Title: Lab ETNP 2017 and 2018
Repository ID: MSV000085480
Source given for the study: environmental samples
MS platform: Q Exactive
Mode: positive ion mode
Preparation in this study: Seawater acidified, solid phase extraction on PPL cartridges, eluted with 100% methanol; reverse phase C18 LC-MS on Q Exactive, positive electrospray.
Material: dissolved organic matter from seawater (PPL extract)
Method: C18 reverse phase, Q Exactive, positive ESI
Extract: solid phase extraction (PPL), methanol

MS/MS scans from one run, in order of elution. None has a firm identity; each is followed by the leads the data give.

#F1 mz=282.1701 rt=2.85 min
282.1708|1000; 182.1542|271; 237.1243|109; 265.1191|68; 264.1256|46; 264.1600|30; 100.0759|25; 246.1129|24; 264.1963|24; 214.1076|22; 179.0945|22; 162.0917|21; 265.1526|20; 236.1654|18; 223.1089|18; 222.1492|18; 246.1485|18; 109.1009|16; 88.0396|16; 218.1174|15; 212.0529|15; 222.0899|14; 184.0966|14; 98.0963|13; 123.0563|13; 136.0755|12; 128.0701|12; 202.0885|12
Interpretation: Ion formula probably C15H24NO4+.

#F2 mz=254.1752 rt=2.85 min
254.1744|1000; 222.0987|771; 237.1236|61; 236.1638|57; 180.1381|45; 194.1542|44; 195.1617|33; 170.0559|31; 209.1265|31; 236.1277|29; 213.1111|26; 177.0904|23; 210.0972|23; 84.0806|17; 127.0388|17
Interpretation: Ion formula probably C14H24NO3+.

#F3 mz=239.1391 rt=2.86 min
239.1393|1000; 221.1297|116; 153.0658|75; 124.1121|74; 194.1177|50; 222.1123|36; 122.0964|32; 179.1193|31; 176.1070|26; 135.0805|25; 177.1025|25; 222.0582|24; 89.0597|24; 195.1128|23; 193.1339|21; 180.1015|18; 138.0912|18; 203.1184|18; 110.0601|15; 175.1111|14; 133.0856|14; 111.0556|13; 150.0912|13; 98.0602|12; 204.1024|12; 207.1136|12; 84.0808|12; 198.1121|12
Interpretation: The ion is C12H19N2O3+.

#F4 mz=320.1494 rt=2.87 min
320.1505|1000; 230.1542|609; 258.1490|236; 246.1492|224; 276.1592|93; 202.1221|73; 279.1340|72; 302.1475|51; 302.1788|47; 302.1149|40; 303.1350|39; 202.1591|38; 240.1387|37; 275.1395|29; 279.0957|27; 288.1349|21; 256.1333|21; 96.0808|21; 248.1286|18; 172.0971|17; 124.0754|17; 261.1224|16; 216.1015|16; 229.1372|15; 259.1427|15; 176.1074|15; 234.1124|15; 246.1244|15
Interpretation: Ion C17H22NO5+, likely [M+H]+ of C17H21NO5; structure open.

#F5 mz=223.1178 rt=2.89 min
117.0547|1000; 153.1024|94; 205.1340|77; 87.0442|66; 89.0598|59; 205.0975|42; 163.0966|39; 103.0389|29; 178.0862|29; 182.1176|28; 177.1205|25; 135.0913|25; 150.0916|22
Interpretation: Ion C9H19O6+, likely [M+H]+ of C9H18O6; structure open. This scan alone may not settle the call.

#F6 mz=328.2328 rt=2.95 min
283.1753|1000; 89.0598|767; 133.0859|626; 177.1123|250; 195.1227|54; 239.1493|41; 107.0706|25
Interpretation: Tentatively CCOCCOCCOCCOCCOCCOCCO (C14H30O7, [M+NH4]+). Likely class: Organooxygen compounds.
Possible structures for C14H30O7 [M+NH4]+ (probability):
- CCOCCOCCOCCOCCOCCOCCO: 0.63
- none of these: 0.37

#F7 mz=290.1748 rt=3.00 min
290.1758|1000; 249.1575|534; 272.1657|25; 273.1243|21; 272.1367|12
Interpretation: The ion is C17H24NO3+. This scan alone may not settle the call.

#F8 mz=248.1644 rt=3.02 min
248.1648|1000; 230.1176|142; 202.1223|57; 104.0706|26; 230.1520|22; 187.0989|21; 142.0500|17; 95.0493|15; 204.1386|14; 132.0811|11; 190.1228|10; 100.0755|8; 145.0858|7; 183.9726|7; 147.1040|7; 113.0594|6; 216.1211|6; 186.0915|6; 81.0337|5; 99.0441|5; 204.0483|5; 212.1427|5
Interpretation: Ion formula probably C15H22NO2+.

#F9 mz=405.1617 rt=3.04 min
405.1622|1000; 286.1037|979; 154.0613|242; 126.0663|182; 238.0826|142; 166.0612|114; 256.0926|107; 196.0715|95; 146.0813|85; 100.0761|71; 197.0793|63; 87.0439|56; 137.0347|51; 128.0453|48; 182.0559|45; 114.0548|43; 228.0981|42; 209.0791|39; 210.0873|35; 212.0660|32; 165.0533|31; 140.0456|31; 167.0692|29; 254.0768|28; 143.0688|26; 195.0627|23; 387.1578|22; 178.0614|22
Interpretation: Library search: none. Candidate ion formulas, none certain: C15H25N4O9+ (score 0.57, explains 100%). Top candidate: [M+H]+ of C15H24N4O9. Fragments with one fitting formula: 154.0613 C6H8N3O2+, 146.0813 C6H12NO3+, 126.0663 C5H8N3O+.

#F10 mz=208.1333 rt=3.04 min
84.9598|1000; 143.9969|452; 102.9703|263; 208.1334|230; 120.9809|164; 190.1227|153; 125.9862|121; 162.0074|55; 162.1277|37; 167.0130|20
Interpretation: The ion is C12H18NO2+. This scan alone may not settle the call. Some main peaks are unassigned, so the spectrum may be mixed.

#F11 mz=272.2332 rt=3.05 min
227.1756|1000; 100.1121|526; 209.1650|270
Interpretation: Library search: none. Candidate ion formulas, none certain: C14H30N3O2+ (score 0.84, explains 100%). Top candidate: [M+H]+ of C14H29N3O2. Losses from the precursor: C2H7N to 227.1756. Fragments with one fitting formula: 100.1121 C6H14N+.

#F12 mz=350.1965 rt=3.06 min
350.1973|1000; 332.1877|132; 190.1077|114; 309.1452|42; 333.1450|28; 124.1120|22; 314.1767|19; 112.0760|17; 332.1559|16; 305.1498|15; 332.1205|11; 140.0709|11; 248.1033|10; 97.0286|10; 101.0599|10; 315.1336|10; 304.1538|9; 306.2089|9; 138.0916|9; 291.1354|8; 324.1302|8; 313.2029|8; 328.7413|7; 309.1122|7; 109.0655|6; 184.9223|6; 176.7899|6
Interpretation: Ion formula probably C19H28NO5+. This scan alone may not settle the call.

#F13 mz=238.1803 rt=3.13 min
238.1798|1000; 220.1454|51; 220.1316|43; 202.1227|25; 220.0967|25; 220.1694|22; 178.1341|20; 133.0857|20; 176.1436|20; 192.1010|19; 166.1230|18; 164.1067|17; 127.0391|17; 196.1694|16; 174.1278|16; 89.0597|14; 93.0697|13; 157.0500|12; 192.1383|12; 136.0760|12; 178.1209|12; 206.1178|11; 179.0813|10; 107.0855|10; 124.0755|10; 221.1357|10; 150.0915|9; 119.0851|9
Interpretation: Ion formula probably C14H24NO2+.
Possible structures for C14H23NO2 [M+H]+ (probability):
- Piroctone, Cc1cc(CC(C)CC(C)(C)C)n(O)c(=O)c1: 0.09
- CCC(CO)NC(C)=C1C(=O)CC2C1C2(C)C: 0.03
- none of these: 0.88

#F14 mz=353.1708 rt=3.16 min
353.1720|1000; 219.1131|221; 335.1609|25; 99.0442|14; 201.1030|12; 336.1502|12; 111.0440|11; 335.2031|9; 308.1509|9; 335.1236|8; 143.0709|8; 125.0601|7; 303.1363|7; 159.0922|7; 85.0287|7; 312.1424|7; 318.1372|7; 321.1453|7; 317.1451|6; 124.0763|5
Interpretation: Ion C17H25N2O6+, likely [M+H]+ of C17H24N2O6; structure open.

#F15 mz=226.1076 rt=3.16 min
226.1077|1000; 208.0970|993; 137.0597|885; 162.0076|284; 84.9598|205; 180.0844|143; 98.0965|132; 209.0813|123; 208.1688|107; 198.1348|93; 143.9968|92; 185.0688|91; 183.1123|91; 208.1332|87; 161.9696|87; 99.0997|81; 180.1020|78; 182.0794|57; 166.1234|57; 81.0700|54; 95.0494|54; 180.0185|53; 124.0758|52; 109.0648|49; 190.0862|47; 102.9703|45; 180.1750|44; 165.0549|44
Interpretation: Ion C11H16NO4+, likely [M+H]+ of C11H15NO4; structure open.

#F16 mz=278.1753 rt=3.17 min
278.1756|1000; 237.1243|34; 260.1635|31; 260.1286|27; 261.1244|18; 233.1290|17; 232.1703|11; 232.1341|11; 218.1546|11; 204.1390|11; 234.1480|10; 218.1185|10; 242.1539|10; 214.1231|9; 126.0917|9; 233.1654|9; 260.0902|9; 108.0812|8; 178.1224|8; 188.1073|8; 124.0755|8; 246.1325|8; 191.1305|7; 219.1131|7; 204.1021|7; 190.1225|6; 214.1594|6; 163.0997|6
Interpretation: Ion C16H24NO3+, likely [M+H]+ of C16H23NO3; structure open.

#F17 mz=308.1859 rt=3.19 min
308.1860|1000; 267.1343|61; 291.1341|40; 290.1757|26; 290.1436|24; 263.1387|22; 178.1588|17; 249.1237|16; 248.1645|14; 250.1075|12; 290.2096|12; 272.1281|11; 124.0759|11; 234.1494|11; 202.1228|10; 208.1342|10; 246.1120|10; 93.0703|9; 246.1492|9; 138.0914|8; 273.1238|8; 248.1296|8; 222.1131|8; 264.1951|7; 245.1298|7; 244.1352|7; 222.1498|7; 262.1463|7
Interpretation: The ion is C17H26NO4+. This scan alone may not settle the call.

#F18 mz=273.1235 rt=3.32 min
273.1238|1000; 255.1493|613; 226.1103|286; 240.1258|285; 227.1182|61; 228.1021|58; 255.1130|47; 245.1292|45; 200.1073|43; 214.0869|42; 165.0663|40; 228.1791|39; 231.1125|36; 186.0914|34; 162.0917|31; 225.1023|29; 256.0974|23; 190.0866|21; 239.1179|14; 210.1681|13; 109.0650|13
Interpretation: The ion is C15H17N2O3+.

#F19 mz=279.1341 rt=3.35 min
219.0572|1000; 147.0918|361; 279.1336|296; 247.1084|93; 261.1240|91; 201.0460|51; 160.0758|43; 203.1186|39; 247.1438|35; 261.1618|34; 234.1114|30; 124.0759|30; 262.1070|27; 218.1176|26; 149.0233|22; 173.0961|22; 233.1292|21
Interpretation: The ion is C14H19N2O4+. This scan alone may not settle the call.
